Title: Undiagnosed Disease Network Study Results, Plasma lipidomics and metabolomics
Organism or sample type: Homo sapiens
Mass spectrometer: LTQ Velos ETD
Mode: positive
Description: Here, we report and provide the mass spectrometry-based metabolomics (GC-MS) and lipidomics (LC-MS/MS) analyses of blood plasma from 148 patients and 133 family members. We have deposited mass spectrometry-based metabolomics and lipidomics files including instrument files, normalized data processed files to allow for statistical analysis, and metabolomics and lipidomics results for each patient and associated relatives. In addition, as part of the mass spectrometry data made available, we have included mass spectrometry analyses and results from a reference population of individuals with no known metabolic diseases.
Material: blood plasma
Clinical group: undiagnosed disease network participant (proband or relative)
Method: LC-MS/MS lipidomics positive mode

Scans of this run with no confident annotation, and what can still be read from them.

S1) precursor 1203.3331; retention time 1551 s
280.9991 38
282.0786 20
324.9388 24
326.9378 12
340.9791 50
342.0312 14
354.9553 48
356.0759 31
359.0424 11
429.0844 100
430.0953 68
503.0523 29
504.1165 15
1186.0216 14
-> Reads as siloxane background ion. This scan alone may not settle the call. Confidence 0.93.

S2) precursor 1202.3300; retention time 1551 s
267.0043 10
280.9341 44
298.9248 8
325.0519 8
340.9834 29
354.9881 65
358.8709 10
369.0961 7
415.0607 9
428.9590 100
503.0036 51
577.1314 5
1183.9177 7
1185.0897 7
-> Reads as siloxane background ion. This scan alone may not settle the call. Confidence 0.93.

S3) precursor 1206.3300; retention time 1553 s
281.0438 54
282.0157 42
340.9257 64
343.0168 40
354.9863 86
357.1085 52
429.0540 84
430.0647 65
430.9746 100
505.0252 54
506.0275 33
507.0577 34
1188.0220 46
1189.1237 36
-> Reads as siloxane background ion. This scan alone may not settle the call. Confidence 0.93.

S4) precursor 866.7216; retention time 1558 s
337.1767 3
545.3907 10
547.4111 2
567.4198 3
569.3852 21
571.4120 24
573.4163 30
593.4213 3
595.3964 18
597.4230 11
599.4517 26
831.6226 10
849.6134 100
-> Best ion formula, uncertain: C55H96NO6+. Some main peaks are unassigned, so the spectrum may be mixed.

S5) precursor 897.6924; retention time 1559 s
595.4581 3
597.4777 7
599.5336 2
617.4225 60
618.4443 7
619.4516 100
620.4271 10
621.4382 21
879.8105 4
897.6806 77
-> The ion is C57H94NaO6+. This scan alone may not settle the call.

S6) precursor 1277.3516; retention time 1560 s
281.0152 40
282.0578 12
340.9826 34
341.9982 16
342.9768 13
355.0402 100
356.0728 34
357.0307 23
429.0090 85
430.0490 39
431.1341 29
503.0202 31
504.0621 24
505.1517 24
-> Reads as siloxane background ion. This scan alone may not settle the call. Confidence 0.93.

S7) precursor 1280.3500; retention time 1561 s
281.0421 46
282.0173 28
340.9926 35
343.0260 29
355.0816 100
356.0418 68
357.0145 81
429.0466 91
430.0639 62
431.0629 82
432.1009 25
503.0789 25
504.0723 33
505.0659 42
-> Reads as siloxane background ion. This scan alone may not settle the call. Confidence 0.93.

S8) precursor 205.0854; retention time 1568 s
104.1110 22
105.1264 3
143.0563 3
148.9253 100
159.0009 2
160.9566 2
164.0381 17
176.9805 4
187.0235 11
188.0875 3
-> Best ion formula, uncertain: C12H13O3+. Some main peaks are unassigned, so the spectrum may be mixed.

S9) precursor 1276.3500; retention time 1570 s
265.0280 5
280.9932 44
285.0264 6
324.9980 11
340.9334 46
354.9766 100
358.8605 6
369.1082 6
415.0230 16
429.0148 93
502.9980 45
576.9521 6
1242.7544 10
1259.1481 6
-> Reads as siloxane background ion. This scan alone may not settle the call. Confidence 0.93.

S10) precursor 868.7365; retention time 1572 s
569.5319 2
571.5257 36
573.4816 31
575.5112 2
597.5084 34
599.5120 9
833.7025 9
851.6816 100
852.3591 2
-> The ion is C55H98NO6+. This scan alone may not settle the call. Some main peaks are unassigned, so the spectrum may be mixed.

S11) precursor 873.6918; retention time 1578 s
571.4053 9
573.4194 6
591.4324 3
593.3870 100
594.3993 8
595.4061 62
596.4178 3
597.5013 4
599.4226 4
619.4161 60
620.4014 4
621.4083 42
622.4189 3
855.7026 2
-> The ion is C55H94NaO6+. This scan alone may not settle the call.

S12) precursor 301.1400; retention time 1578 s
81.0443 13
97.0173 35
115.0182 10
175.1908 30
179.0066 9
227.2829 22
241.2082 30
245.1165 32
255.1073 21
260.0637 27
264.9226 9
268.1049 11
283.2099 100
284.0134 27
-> Best ion formula, uncertain: C16H22NaO4+. This scan alone may not settle the call. Some main peaks are unassigned, so the spectrum may be mixed.

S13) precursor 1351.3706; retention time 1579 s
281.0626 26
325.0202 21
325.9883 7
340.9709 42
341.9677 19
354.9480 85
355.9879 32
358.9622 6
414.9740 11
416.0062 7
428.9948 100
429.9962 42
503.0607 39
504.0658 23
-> Reads as siloxane background ion. This scan alone may not settle the call. Confidence 0.93.

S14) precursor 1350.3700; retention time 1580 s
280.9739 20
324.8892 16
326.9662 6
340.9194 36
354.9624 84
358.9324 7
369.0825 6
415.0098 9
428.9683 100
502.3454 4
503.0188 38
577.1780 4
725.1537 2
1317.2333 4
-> Reads as siloxane background ion. This scan alone may not settle the call. Confidence 0.93.

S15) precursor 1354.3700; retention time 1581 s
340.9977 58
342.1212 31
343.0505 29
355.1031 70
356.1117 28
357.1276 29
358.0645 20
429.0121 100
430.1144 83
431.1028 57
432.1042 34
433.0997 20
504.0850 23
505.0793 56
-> Reads as siloxane background ion. This scan alone may not settle the call. Confidence 0.93.

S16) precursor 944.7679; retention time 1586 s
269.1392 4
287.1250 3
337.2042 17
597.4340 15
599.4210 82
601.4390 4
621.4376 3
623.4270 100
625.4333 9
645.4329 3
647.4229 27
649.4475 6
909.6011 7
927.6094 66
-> Best ion formula, uncertain: C61H102NO6+.

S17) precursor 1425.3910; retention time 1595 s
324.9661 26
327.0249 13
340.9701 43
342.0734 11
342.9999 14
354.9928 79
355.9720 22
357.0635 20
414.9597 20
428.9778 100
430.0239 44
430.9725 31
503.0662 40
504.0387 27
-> Reads as siloxane background ion. This scan alone may not settle the call. Confidence 0.93.

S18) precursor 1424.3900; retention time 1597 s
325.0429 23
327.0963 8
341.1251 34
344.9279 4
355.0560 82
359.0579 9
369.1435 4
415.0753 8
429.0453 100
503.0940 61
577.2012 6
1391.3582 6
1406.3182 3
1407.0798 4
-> Reads as siloxane background ion. This scan alone may not settle the call. Confidence 0.93.

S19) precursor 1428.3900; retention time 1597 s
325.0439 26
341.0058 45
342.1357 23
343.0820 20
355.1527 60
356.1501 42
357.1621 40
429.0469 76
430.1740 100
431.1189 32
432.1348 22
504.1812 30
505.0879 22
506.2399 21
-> Reads as siloxane background ion. This scan alone may not settle the call. Confidence 0.93.

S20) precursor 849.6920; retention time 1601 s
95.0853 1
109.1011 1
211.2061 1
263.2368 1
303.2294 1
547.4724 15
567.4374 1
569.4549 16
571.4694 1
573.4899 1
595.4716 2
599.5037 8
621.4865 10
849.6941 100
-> Best ion formula, uncertain: C53H94NaO6+.
Peak assignments: 95.0853 C7H11+ | 109.1011 C8H13+ | 211.2061 C14H27O+ | 263.2368 C18H31O+ | 303.2294 C18H32NaO2+ | 547.4724 C35H63O4+ | 567.4374 C35H60NaO4+ | 571.4694 C35H64NaO4+ | 595.4716 C39H63O4+ | 599.5037 C39H67O4+ | 621.4865 C39H66NaO4+ | 849.6941 C53H94NaO6+ precursor

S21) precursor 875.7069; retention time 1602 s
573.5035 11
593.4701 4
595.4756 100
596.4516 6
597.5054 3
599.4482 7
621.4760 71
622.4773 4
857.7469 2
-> Best ion formula, uncertain: C55H96NaO6+. This scan alone may not settle the call.

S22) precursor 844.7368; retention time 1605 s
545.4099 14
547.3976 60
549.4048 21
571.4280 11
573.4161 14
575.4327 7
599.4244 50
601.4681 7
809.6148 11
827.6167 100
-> Best ion formula, uncertain: C53H98NO6+. Some main peaks are unassigned, so the spectrum may be mixed.

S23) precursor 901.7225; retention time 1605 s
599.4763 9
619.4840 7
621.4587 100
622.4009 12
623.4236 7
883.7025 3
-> The ion is C57H98NaO6+. This scan alone may not settle the call. Some main peaks are unassigned, so the spectrum may be mixed.

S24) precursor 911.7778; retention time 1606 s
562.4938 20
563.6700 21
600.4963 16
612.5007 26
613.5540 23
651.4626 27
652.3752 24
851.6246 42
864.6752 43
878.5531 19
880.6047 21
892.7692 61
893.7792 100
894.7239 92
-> The ion is C57H103N2O6+. Another ion of the same compound would help confirm this.

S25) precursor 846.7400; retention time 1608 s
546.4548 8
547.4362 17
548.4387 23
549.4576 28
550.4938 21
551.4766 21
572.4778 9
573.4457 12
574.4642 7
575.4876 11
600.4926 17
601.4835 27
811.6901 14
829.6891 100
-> Best ion formula, uncertain: C53H98NO6+. The selected precursor is its M+2 isotope peak.

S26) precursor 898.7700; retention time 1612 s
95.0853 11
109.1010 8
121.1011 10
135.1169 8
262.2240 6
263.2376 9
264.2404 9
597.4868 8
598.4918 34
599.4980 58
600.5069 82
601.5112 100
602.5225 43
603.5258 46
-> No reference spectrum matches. No confident formula. Small ions: 135.1169 C10H15+, 121.1011 C9H13+, 109.1010 C8H13+, 95.0853 C7H11+.

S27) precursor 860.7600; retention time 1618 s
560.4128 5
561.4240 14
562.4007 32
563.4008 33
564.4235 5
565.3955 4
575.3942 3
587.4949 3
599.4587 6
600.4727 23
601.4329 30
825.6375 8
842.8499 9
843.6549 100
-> Best ion formula, uncertain: C54H100NO6+. The selected precursor is its M+2 isotope peak.

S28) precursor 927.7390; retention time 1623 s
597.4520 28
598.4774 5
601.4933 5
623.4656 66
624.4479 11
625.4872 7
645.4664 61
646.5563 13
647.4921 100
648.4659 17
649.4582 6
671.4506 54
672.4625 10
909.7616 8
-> The ion is C59H100NaO6+. This scan alone may not settle the call.

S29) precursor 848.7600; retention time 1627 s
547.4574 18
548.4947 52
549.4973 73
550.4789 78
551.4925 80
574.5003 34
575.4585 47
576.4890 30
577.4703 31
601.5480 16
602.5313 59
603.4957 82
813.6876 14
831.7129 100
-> The ion is C53H100NO6+. The selected precursor is its M+2 isotope peak.
